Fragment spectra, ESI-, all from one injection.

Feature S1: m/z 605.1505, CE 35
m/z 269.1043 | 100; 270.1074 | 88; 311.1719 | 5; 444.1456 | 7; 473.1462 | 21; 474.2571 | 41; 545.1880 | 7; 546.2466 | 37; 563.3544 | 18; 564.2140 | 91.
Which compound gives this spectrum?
Tentative composition C28H29O15-. A better scan would help confirm this. Eluted at 4610 s.

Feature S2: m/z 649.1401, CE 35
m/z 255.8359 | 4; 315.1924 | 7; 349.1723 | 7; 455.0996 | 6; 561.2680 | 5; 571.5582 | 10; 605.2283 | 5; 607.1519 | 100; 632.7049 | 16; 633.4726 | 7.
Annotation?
Tentative composition C29H29O17-. Much of the strong signal is not assigned to this ion. Eluted at 4616 s.

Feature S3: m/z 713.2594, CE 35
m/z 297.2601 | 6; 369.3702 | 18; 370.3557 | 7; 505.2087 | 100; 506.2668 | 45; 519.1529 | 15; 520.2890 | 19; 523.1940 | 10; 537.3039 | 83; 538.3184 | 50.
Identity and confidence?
Tentative composition C40H41O12-. Eluted at 4622 s.

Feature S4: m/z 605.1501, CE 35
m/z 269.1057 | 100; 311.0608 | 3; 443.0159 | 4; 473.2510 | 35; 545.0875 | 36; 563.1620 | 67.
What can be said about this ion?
Tentative composition C28H29O15-. A better scan would help confirm this. Much of the strong signal is not assigned to this ion. Eluted at 4625 s.

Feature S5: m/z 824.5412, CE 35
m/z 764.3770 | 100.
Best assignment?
Tentative composition C45H79NO10P-. A better scan would help confirm this. Much of the strong signal is not assigned to this ion. Eluted at 4625 s.

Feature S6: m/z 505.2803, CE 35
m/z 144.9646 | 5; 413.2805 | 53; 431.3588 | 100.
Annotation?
Tentative composition C28H41O8-. A better scan would help confirm this. Much of the strong signal is not assigned to this ion. Eluted at 4629 s.

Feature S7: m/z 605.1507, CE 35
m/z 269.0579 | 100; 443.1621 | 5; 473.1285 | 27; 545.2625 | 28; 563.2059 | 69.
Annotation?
Tentative composition C28H29O15-. A better scan would help confirm this. Much of the strong signal is not assigned to this ion. Eluted at 4630 s.

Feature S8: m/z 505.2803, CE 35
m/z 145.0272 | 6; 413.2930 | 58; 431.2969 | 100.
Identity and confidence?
Tentative composition C28H41O8-. Much of the strong signal is not assigned to this ion. Eluted at 4634 s.

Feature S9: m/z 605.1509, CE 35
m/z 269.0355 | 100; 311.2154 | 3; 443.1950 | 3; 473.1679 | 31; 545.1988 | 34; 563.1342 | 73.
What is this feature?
Tentative composition C28H29O15-. A better scan would help confirm this. Much of the strong signal is not assigned to this ion. Eluted at 4634 s.

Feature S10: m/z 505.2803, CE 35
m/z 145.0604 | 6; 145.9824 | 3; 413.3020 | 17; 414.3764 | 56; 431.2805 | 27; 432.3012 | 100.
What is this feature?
Tentative composition C28H41O8-. A better scan would help confirm this. Much of the strong signal is not assigned to this ion. Eluted at 4634 s.

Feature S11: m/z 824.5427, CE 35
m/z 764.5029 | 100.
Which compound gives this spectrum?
Tentatively the lipid PC 36:5 (C44H78NO8P, [M+HCOO]-). A better scan would help confirm this. Eluted at 4635 s.
Assigned peaks: 764.5029 C43H73O9P-•

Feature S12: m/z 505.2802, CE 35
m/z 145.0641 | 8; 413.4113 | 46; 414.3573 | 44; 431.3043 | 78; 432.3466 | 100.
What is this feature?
Tentative composition C28H41O8-. Much of the strong signal is not assigned to this ion. Eluted at 4640 s.

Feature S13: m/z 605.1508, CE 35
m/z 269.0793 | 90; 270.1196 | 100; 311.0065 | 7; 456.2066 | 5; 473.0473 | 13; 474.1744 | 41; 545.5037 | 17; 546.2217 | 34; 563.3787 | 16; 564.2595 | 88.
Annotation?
Tentative composition C28H29O15-. A better scan would help confirm this. Much of the strong signal is not assigned to this ion. Eluted at 4646 s.

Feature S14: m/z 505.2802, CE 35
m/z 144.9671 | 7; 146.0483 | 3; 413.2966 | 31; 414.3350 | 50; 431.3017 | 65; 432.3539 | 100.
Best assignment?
Tentative composition C28H41O8-. A better scan would help confirm this. Much of the strong signal is not assigned to this ion. Eluted at 4651 s.

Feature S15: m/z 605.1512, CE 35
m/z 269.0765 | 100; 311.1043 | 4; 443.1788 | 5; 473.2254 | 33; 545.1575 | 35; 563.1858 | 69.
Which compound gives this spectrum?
The ion is C28H29O15-. A better scan would help confirm this. Much of the strong signal is not assigned to this ion. Eluted at 4656 s.

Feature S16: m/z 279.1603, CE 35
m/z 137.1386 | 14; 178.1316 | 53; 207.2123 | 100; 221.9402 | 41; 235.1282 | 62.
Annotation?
Tentative composition C16H23O4-. Much of the strong signal is not assigned to this ion. Eluted at 4661 s.

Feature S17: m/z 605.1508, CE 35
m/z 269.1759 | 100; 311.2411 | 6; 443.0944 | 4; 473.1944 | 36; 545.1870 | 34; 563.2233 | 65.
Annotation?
Tentative composition C28H29O15-. A better scan would help confirm this. Much of the strong signal is not assigned to this ion. Eluted at 4661 s.

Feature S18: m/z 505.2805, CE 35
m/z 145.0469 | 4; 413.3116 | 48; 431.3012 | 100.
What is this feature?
Tentative composition C28H41O8-. A better scan would help confirm this. Much of the strong signal is not assigned to this ion. Eluted at 4667 s.

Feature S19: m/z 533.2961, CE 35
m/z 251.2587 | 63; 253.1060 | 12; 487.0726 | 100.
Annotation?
The ion is C26H45O11-. This ion alone may not settle the call. Much of the strong signal is not assigned to this ion. Eluted at 4673 s.

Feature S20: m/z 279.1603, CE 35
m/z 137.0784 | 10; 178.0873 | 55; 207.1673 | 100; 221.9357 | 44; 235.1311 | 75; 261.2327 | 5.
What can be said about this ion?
Tentative composition C16H23O4-. A better scan would help confirm this. Much of the strong signal is not assigned to this ion. Eluted at 4673 s.

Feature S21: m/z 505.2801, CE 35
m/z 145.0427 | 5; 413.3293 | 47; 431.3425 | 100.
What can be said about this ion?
Tentative composition C28H41O8-. A better scan would help confirm this. Much of the strong signal is not assigned to this ion. Eluted at 4674 s.

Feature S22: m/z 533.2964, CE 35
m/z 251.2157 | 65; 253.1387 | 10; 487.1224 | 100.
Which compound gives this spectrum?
Tentative composition C26H45O11-. This ion alone may not settle the call. Much of the strong signal is not assigned to this ion. Eluted at 4678 s.

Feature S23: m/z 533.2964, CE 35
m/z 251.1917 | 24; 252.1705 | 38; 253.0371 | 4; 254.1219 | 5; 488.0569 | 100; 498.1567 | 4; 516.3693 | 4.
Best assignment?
Tentative composition C26H45O11-. This ion alone may not settle the call. Much of the strong signal is not assigned to this ion. Eluted at 4679 s.

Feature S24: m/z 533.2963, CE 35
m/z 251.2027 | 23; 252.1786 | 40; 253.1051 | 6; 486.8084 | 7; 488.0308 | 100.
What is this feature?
Tentative composition C26H45O11-. This ion alone may not settle the call. Much of the strong signal is not assigned to this ion. Eluted at 4683 s.

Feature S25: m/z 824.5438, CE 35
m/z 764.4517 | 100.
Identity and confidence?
Tentative composition C45H79NO10P-. A better scan would help confirm this. Much of the strong signal is not assigned to this ion. Eluted at 4684 s.

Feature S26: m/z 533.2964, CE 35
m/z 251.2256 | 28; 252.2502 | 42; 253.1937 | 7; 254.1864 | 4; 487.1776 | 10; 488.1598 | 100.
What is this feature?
Tentative composition C26H45O11-. This ion alone may not settle the call. Much of the strong signal is not assigned to this ion. Eluted at 4688 s.

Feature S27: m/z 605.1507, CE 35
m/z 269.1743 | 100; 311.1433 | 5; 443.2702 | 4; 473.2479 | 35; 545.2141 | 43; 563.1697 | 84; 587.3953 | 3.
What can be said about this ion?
Tentative composition C28H29O15-. A better scan would help confirm this. Much of the strong signal is not assigned to this ion. Eluted at 4688 s.

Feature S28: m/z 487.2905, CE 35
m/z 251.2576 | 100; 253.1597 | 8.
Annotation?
Tentative composition C25H43O9-. A better scan would help confirm this. Much of the strong signal is not assigned to this ion. Eluted at 4689 s.

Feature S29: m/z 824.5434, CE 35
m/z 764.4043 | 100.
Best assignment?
Tentative composition C45H79NO10P-. Much of the strong signal is not assigned to this ion. Eluted at 4689 s.

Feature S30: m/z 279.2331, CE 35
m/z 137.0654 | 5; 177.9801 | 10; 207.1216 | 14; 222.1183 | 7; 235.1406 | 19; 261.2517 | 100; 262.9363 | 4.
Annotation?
Tentative composition C18H31O2-. Much of the strong signal is not assigned to this ion. Eluted at 4694 s.

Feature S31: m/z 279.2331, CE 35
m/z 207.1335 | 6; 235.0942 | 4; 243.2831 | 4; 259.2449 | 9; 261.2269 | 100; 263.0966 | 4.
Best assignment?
Ion C18H31O2-, likely [M-H]- of C18H32O2; structure open. Much of the strong signal is not assigned to this ion. Eluted at 4698 s.

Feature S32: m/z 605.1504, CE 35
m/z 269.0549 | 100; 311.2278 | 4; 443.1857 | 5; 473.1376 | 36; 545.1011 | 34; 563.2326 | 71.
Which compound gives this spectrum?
Tentative composition C28H29O15-. A better scan would help confirm this. Much of the strong signal is not assigned to this ion. Eluted at 4698 s.

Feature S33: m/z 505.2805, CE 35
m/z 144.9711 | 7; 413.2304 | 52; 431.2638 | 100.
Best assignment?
The ion is C28H41O8-. Eluted at 4704 s.

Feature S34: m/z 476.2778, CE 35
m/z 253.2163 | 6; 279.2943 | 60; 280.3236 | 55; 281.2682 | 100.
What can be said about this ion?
Tentative composition C23H43NO7P-. Eluted at 4704 s.

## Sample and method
Listed for the study as a whole: Petroselinum crispum, blank sample
Acquired on: LTQ-FT (Thermo Fisher Scientific)
Sample: organism: Petroselinum crispum; treatment: greenhouse grown; cultivar: Paramount; tissue: shoot
Project: LC-MS analysis of parsley
